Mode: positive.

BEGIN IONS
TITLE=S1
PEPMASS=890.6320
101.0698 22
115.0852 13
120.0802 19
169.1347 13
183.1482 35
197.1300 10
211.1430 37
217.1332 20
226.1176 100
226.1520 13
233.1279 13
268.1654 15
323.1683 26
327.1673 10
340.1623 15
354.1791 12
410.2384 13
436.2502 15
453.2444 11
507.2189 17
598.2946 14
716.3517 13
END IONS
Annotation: By mass alone: 120.0802 C8H10N+. Often a marker: 120.0802 (phenylalanine immonium); isomers are possible. Retention time: 304 s.

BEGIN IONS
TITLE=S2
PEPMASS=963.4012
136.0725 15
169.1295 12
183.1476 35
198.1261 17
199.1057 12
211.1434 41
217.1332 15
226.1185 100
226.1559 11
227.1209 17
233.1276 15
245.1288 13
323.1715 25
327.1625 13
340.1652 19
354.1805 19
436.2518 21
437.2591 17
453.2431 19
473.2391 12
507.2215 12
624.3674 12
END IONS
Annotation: Not annotated. Retention time: 305 s.

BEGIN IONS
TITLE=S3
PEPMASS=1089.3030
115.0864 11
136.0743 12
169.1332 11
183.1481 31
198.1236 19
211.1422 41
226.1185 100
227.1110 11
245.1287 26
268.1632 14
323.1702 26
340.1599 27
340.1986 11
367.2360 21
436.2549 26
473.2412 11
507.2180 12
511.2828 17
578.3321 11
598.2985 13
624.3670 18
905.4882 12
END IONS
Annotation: By mass alone: 115.0864 C5H11N2O+. Retention time: 305 s.

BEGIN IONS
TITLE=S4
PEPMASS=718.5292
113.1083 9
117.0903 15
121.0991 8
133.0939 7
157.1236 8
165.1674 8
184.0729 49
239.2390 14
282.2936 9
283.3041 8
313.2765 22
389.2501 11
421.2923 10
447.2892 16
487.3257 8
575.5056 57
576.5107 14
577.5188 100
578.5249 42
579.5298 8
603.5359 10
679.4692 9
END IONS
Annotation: Tentatively the lipid PE 34:2 (C39H74NO8P, [M+H]+). What was isolated is the M+2 isotope of that ion. Retention time: 552 s.

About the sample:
Source: Homo sapiens
Acquired on: maXis
Study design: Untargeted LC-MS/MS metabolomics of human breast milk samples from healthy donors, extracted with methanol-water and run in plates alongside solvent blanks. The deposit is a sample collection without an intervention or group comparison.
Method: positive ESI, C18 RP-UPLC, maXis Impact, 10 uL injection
Extract: methanol-water (4:1)
Clinical group: healthy
Material: breast milk
Tags: breast milk, GNPS, SEED CMI
MassIVE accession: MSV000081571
